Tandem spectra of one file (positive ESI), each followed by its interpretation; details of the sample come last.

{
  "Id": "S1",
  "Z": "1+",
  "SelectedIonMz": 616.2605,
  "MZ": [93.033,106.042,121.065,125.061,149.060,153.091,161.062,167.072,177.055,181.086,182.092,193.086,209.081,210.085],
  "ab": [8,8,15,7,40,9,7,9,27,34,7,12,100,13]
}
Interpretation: Tentatively COc1cc(C(O)C(COC2OC(CO)C(O)C(O)C2O)Oc2c(OC)cc(C=CCO)cc2OC)cc(OC)c1O or a related isomer (C28H38O14, [M+NH4]+). Estimated probability 0.52. tR 2.4 min.
Structure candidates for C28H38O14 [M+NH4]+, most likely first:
COc1cc(C(O)C(COC2OC(CO)C(O)C(O)C2O)Oc2c(OC)cc(C=CCO)cc2OC)cc(OC)c1O 0.07
COc1cc(C=CCO)cc(OC)c1OC(CO)C(O)c1cc(OC)c(OC2OC(CO)C(O)C(O)C2O)c(OC)c1 0.04
COc1cc(C(O)C(COC2C(O)OC(CO)C(O)C2O)Oc2c(OC)cc(C=CCO)cc2OC)cc(OC)c1O 0.03
other 0.86
Peak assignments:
93.033 = C6H5O+
121.065 = C8H9O+
149.060 = C9H9O2+
153.091 = C9H13O2+
177.055 = C10H9O3+
181.086 = C10H13O3+
193.086 = C11H13O3+
209.081 = C11H13O4+

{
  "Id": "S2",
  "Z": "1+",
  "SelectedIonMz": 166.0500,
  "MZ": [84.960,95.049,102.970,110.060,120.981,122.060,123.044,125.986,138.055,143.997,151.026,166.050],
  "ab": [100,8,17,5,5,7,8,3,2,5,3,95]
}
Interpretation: The ion is C8H8NO3+. Possibly formed in the source. Much of the strong signal is not assigned to this ion. tR 2.4 min.

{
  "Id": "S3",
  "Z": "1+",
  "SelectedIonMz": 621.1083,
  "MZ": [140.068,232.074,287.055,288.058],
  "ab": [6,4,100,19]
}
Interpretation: C27H25O17+; most likely C27H25O17 as [M]+. No structure assigned. Estimated probability 0.82. tR 2.4 min.
Structure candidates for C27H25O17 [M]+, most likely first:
Cyanidin 3-(3'',6''-dimalonylglucoside), O=C(O)CC(=O)OCC1OC(Oc2cc3c(O)cc(O)cc3[o+]c2-c2ccc(O)c(O)c2)C(O)C(OC(=O)CC(=O)O)C1O 0.09
O=C(O)CC(=O)OC1OC(CO)C(Oc2cc3c(O)cc(O)cc3[o+]c2-c2ccc(O)c(O)c2)C(O)C1OC(=O)CC(=O)O 0.07
other 0.84
Peak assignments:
287.055 = C15H11O6+

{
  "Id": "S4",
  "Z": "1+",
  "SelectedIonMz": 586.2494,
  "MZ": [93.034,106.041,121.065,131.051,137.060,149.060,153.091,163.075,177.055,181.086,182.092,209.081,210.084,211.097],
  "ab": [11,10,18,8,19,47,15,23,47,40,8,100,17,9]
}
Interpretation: Tentatively Citrusin B, COc1cc(C(O)C(CO)Oc2c(OC)cc(C=CCO)cc2OC)ccc1OC1OC(CO)C(O)C(O)C1O or a related isomer (C27H36O13, [M+NH4]+). Estimated probability 0.52. tR 2.4 min.
Structure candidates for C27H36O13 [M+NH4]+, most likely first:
Citrusin B, COc1cc(C(O)C(CO)Oc2c(OC)cc(C=CCO)cc2OC)ccc1OC1OC(CO)C(O)C(O)C1O 0.29
Guaiacylglycerol beta-sinapyl ether 7-O-glucoside, COc1cc(C(OC2OC(CO)C(O)C(O)C2O)C(CO)Oc2c(OC)cc(C=CCO)cc2OC)ccc1O 0.11
COc1cc(C(O)C(CO)Oc2c(OC)cc(C=CCOC3OC(CO)C(O)C(O)C3O)cc2OC)ccc1O 0.03
other 0.57
Peak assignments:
93.034 = C6H5O+
106.041 = C7H6O+•
121.065 = C8H9O+
137.060 = C8H9O2+
149.060 = C9H9O2+
153.091 = C9H13O2+
163.075 = C10H11O2+
177.055 = C10H9O3+
181.086 = C10H13O3+
209.081 = C11H13O4+
211.097 = C11H15O4+

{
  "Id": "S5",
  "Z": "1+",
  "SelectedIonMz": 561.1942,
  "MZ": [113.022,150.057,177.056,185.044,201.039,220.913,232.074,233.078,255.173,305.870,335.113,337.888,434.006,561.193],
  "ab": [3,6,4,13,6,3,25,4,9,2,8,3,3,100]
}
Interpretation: Best ion formula, uncertain: C26H34NaO12+. Estimated probability 0.84. tR 2.4 min.
Peak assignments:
185.044 = C8H9O5+
201.039 = C8H9O6+
232.074 = C13H12O4+•
335.113 = C17H19O7+
561.193 = precursor

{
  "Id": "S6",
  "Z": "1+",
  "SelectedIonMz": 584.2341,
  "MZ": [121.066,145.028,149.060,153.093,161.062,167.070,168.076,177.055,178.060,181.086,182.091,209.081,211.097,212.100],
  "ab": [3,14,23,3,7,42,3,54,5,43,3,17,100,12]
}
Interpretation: Best ion formula, uncertain: C27H38NO13+. This ion alone may not settle the call. Estimated probability 0.70. tR 2.5 min.
Peak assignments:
145.028 = C9H5O2+
149.060 = C9H9O2+
167.070 = C9H11O3+
177.055 = C10H9O3+
181.086 = C10H13O3+
209.081 = C11H13O4+
211.097 = C11H15O4+

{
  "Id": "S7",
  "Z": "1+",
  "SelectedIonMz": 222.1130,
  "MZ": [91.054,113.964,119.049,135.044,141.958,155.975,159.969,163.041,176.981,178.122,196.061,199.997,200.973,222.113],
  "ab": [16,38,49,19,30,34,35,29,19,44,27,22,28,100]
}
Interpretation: Best ion formula, uncertain: C12H16NO3+. Much of the strong signal is not assigned to this ion. tR 2.5 min.

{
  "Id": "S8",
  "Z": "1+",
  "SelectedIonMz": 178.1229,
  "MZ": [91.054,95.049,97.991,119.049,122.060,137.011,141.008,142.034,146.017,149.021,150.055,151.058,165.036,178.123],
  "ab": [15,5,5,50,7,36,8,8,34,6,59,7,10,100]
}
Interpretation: C11H16NO+; most likely C11H15NO as [M+H]+. No structure assigned. tR 2.5 min.

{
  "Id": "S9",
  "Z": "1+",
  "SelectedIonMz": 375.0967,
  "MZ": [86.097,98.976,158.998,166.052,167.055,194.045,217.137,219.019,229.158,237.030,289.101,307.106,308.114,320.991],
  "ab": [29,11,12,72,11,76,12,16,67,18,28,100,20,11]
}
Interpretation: Reads as iron adduct ion (FeC15H24N2O4Na+). Estimated probability 0.56. tR 2.5 min.

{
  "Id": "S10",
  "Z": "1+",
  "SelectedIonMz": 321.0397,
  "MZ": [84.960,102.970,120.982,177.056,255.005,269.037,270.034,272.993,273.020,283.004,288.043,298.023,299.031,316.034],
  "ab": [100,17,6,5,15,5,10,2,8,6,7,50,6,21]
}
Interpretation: Reads as calcium adduct ion (CaC12H13N2O6+). Estimated probability 0.56. tR 2.5 min.

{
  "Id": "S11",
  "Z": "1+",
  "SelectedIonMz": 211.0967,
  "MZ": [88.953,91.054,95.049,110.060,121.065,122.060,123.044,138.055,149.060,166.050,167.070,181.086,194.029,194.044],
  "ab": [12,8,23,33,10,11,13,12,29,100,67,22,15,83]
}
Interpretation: The ion is C11H15O4+. Much of the strong signal is not assigned to this ion. tR 2.5 min.

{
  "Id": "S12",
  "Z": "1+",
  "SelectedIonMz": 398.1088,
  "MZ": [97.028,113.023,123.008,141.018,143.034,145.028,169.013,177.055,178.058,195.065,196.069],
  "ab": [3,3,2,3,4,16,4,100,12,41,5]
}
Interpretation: Best ion formula, uncertain: C17H20NO10+. This ion alone may not settle the call. Estimated probability 0.56. tR 2.5 min.
Peak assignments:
145.028 = C9H5O2+
169.013 = C7H5O5+
177.055 = C10H9O3+
195.065 = C10H11O4+

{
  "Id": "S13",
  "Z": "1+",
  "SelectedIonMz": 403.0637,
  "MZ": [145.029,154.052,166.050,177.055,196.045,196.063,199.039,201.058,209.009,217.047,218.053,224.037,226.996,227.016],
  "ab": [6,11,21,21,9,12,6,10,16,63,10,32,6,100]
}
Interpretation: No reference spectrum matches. Ranked ion formulas (unconfirmed): C15H19N2O7S2+, score 0.11. tR 2.5 min.

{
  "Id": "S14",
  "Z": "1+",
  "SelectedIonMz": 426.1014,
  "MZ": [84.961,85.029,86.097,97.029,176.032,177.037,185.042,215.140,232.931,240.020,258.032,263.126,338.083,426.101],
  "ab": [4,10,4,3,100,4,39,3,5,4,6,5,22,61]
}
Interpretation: C16H21NNaO11+; most likely C16H21NO11 as [M+Na]+. No structure assigned. Estimated probability 0.80. tR 2.5 min.
Peak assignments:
85.029 = C4H5O2+
86.097 = C5H12N+
176.032 = C7H7NNaO3+
185.042 = C6H10NaO5+
263.126 = C13H20NaO4+
338.083 = C13H17NNaO8+
426.101 = precursor

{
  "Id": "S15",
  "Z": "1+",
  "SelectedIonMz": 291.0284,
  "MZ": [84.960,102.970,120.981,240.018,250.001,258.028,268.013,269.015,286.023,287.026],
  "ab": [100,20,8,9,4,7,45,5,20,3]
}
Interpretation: Reads as calcium adduct ion (CaC11H11N2O5+). Estimated probability 0.65. tR 2.6 min.

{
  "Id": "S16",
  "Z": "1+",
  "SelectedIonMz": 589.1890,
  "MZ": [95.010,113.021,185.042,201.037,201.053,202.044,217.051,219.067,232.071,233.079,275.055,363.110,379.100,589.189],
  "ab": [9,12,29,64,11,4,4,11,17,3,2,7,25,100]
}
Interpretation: C27H34NaO13+; most likely C27H34O13 as [M+Na]+. No structure assigned. Estimated probability 0.85. tR 2.6 min.
Peak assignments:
95.010 = C3H4NaO2+
113.021 = C3H6NaO3+
185.042 = C6H10NaO5+
201.037 = C6H10NaO6+
201.053 = C10H10NaO3+
232.071 = C11H13NaO4+•
233.079 = C11H14NaO4+
379.100 = C16H20NaO9+
589.189 = precursor

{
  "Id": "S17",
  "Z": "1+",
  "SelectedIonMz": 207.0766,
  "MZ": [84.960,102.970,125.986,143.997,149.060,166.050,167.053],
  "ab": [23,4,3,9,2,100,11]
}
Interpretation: Best ion formula, uncertain: C10H11N2O3+. This ion alone may not settle the call. Estimated probability 0.87. tR 2.6 min.
Peak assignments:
166.050 = C8H8NO3+

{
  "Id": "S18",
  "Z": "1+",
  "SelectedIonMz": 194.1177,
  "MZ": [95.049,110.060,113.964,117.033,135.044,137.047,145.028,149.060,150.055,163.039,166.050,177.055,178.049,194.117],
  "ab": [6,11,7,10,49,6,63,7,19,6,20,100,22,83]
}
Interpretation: Best ion formula, uncertain: C11H16NO2+. Much of the strong signal is not assigned to this ion. tR 2.6 min.

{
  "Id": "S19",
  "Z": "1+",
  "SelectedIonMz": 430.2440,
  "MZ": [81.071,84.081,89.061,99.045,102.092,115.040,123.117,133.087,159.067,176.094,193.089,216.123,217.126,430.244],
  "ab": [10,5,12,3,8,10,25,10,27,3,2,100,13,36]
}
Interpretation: [M+H]+ of C21H35NO8, probably COC(=O)CCC(=O)OCCN1C(C)(C)CC(OC(=O)CCC(=O)OC)CC1(C)C. Class: Carboxylic acids and derivatives. Estimated probability 0.77. tR 2.6 min.
Structure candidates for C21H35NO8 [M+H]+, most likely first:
COC(=O)CCC(=O)OCCN1C(C)(C)CC(OC(=O)CCC(=O)OC)CC1(C)C 0.77
other 0.23
Peak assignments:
81.071 = C6H9+
84.081 = C5H10N+ tetrahydropyridinium (piperidine type)
89.061 = C4H9O2+ (piece *CCC(=O)OC)
123.117 = C9H15+
159.067 = C10H9NO+•
216.123 = C10H18NO4+
430.244 = precursor

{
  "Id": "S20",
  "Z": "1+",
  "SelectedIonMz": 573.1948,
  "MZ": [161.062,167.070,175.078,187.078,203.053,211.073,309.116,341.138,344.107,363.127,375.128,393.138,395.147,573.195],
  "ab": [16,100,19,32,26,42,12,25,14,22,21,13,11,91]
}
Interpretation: C27H34NaO12+; most likely C27H34O12 as [M+Na]+. No structure assigned. Estimated probability 0.89. tR 2.6 min.
Structure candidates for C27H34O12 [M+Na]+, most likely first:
COc1cc(C2Oc3c(OC)cc(C=CCOC4OC(CO)C(O)C(O)C4O)cc3C2CO)cc(OC)c1O (in silico) 0.11
other 0.89
Peak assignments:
167.070 = C9H11O3+
203.053 = C6H12NaO6+
211.073 = C12H12NaO2+
573.195 = precursor

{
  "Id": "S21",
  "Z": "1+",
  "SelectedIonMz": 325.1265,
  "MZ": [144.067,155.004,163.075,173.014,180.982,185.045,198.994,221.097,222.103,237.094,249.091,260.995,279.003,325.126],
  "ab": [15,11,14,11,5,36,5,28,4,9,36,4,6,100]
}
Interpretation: Reads as calcium adduct ion (CaC14H25N2O2S+). Estimated probability 0.54. tR 2.6 min.

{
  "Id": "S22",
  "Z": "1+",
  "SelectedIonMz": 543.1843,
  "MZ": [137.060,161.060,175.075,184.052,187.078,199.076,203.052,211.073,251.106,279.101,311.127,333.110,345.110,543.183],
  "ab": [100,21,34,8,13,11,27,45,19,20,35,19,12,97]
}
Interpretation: Tentatively COc1cc(C2Oc3c(OC)cc(C=CCOC4OC(CO)C(O)C(O)C4O)cc3C2CO)ccc1O or a related isomer (C26H32O11, [M+Na]+). Estimated probability 0.52. tR 2.6 min.
Structure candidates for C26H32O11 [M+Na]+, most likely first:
COc1cc(C2Oc3c(OC)cc(C=CCOC4OC(CO)C(O)C(O)C4O)cc3C2CO)ccc1O 0.35
Dehydrodiconiferyl alcohol 4-O-beta-D-glucopyranoside, COc1cc(C2Oc3c(OC)cc(C=CCO)cc3C2CO)ccc1OC1OC(CO)C(O)C(O)C1O 0.08
other 0.57
Peak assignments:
137.060 = C8H9O2+
161.060 = C10H9O2+
175.075 = C11H11O2+
199.076 = C13H11O2+
203.052 = C6H12NaO6+
211.073 = C12H12NaO2+
251.106 = C17H15O2+
279.101 = C18H15O3+
333.110 = C19H18NaO4+
345.110 = C20H18NaO4+
543.183 = precursor

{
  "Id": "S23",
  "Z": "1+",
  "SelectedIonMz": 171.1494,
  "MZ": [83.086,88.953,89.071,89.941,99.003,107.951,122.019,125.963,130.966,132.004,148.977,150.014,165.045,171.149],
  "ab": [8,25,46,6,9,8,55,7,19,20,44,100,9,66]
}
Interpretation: Best ion formula, uncertain: C9H19N2O+. The call may need more than this one scan. Much of the strong signal is not assigned to this ion. tR 2.6 min.

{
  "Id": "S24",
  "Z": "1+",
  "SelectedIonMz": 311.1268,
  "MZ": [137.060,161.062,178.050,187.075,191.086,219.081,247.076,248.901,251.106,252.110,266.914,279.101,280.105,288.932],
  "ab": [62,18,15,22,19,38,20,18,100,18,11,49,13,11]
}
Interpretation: Best ion formula, uncertain: C19H19O4+. A better scan would help confirm this. Estimated probability 0.83. tR 2.7 min.
Peak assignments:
137.060 = C8H9O2+
187.075 = C12H11O2+
191.086 = C15H11+
219.081 = C16H11O+
247.076 = C17H11O2+
251.106 = C17H15O2+
279.101 = C18H15O3+

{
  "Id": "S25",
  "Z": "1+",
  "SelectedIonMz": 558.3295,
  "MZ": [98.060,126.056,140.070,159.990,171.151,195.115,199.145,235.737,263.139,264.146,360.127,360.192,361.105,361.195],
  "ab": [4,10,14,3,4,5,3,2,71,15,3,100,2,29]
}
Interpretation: Likely CC(C)C(N)C(=O)NC(C(=O)N1CCCC1C(=O)N1CCCC1C(=O)NC(Cc1ccccc1)C(=O)O)C(C)C or a close isomer (C29H43N5O6, [M+H]+). Class: Polypeptides. Estimated probability 0.77. tR 2.7 min.
Structure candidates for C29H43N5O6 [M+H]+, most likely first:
CC(C)C(N)C(=O)NC(C(=O)N1CCCC1C(=O)N1CCCC1C(=O)NC(Cc1ccccc1)C(=O)O)C(C)C 0.77
other 0.23
Peak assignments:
140.070 = C7H10NO2+
263.139 = C14H19N2O3+
264.146 = C12H18N5O2+
360.192 = C19H26N3O4+

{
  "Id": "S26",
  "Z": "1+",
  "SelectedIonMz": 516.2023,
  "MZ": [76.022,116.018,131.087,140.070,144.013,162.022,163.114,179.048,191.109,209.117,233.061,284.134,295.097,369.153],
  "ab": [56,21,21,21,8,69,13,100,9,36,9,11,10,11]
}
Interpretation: C22H34N3O9S+; most likely C22H33N3O9S as [M+H]+. No structure assigned. Class: Carboxylic acids and derivatives. Estimated probability 0.88. tR 2.7 min.
Structure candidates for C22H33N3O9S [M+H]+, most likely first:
CCC=CCC1C(=O)CC(SCC(NC(=O)CCC(N)C(=O)O)C(=O)NCC(=O)O)C1CC(=O)O (in silico) 0.06
CCC=CC(SCC(NC(=O)CCC(N)C(=O)O)C(=O)NCC(=O)O)C1C(=O)CCC1CC(=O)O (in silico) 0.04
other 0.90
Peak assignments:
76.022 = C2H6NS+
140.070 = C7H10NO2+
162.022 = C5H8NO3S+
209.117 = C12H17O3+
284.134 = C10H22NO8+
295.097 = C10H19N2O6S+

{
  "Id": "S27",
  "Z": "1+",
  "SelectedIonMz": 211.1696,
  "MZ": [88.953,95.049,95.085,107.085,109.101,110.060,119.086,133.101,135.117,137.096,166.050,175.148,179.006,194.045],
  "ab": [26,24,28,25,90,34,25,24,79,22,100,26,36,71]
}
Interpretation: C13H23O2+; most likely C13H22O2 as [M+H]+. No structure assigned. Estimated probability 0.96. tR 2.7 min.
Peak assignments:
95.049 = C6H7O+
95.085 = C7H11+
107.085 = C8H11+
109.101 = C8H13+
133.101 = C10H13+
135.117 = C10H15+
137.096 = C9H13O+
175.148 = C13H19+

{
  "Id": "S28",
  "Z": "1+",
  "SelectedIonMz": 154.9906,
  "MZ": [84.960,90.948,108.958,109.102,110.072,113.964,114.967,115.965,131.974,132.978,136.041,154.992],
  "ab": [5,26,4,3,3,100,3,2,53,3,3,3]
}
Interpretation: Likely inorganic or metal-containing ion. Estimated probability 0.80. tR 2.7 min.

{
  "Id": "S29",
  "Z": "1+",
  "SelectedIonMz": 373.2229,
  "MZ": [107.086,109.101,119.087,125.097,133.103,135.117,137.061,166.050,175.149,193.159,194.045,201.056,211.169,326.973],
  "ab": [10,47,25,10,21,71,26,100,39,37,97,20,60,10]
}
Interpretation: Best ion formula, uncertain: C19H33O7+. tR 2.7 min.

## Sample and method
Organism or sample type: Zea mays with Bacillus subtilis
MS platform: Q-Exactive
Preparation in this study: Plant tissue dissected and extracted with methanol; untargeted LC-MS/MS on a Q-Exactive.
Extract: methanol
Treatment: Bacillus subtilis inoculation
Material: corn plant tissue
Data set: Corn-Bacillus Interaction V
